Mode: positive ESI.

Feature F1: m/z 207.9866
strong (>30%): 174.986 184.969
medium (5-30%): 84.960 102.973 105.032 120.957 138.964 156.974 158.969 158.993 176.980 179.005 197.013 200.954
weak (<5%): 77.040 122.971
Likely inorganic or metal-containing ion. Confidence 0.80. Eluted at 4.1 min.

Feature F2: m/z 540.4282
strong (>30%): 283.264 [C18H35O2+] 340.323 [C21H42NO2+]
medium (5-30%): 102.091 [C5H12NO+] 123.117 [C9H15+] 284.269 341.325 366.341 [C23H44NO2+] 540.427 [C31H58NO6+ precursor]
weak (<5%): 300.295 337.106 342.325
Likely formula C31H57NO6 ([M+H]+, ion C31H58NO6+). Confidence 0.81. Eluted at 7.5 min.
Ranked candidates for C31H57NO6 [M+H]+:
- CCCCCCCCCCCCCCCC(=O)OCCN1C(C)(C)CC(OC(=O)CCC(=O)O)CC1(C)C (in silico) (23%)
- other (77%)

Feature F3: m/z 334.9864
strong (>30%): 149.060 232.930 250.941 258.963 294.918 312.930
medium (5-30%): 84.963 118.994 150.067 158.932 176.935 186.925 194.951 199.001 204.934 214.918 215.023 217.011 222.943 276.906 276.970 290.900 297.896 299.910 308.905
Likely inorganic or metal-containing ion. Confidence 0.80. Eluted at 1.5 min.

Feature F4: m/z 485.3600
strong (>30%): 102.092 [C5H12NO+] 184.171 [C11H22NO+] 485.359 [C26H49N2O6+ precursor]
medium (5-30%): 123.116 [C9H15+] 128.109 185.172 302.198 [C15H28NO5+] 303.195 [C14H27N2O5+] 345.239 [C17H33N2O5+] 368.888 385.271 428.851 446.864
weak (<5%): 202.111 245.150 [C11H21N2O4+] 285.176 386.273 [C24H36NO3+] 427.105
[M+H]+ of C26H48N2O6; a weak lead is CC1(C)CC(OC(=O)CCC(=O)OC2CC(C)(C)N(CCO)C(C)(C)C2)CC(C)(C)N1CCO or something close to it. Confidence 0.52. Eluted at 0.3 min.
Ranked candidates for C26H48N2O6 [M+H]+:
- CC1(C)CC(OC(=O)CCC(=O)OC2CC(C)(C)N(CCO)C(C)(C)C2)CC(C)(C)N1CCO (30%)
- CCON1C(C)(C)CC(OC(=O)CCC(=O)OC2CC(C)(C)N(OCC)C(C)(C)C2)CC1(C)C (5%)
- other (65%)

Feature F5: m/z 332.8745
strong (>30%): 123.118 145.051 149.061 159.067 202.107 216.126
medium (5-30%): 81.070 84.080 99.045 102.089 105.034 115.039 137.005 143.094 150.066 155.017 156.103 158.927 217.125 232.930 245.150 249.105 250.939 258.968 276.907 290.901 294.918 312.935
No annotation. Eluted at 3.5 min.

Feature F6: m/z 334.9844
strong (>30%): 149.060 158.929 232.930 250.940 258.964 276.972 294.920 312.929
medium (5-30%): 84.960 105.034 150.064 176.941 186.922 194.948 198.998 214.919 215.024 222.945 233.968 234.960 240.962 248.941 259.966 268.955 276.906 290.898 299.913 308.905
Likely inorganic or metal-containing ion. Confidence 0.80. Eluted at 0.5 min.

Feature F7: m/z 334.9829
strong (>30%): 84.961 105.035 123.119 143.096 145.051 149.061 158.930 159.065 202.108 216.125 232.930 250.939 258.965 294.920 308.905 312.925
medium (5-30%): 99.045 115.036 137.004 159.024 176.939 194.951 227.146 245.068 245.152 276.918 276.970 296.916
Likely inorganic or metal-containing ion. A better scan would help confirm this. Confidence 0.76. Eluted at 3.5 min.

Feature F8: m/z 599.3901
strong (>30%): 184.171 [C11H22NO+] 216.124 [C10H18NO4+] 298.203 [C16H28NO4+] 599.391 [C31H55N2O9+ precursor]
medium (5-30%): 81.071 [C6H9+] 123.121 166.160 [C11H20N+] 185.174 202.109 [C9H16NO4+] 217.127 242.142 284.194 285.185 [C19H25O2+] 299.198 [C15H27N2O4+] 365.144 385.266 [C20H37N2O5+] 499.301
weak (<5%): 500.294
Tentative composition C31H55N2O9+. Confidence 0.67. Eluted at 2.9 min.

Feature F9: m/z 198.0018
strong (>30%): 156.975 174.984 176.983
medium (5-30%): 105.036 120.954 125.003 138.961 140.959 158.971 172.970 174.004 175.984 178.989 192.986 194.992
Likely inorganic or metal-containing ion. Confidence 0.80. Eluted at 4.1 min.

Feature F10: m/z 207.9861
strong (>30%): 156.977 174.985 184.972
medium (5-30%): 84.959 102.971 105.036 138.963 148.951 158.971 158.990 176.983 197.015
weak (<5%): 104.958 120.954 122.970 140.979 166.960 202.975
Likely inorganic or metal-containing ion. Confidence 0.80. Eluted at 3.6 min.

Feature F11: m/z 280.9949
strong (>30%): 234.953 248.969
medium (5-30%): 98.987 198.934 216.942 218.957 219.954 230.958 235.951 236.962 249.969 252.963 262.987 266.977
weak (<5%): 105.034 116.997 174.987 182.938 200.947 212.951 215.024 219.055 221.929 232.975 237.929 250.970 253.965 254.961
Likely inorganic or metal-containing ion. Confidence 0.80. Eluted at 0.3 min.

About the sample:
Mass spectrometer: impact
Study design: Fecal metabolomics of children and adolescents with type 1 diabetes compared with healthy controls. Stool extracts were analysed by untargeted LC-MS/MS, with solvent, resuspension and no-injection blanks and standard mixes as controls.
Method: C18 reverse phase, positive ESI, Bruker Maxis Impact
Run type: blank
Study: SEED Grants - - Fecal
Keywords: GNPS, SEED Grants, Metabolomics, Fecal
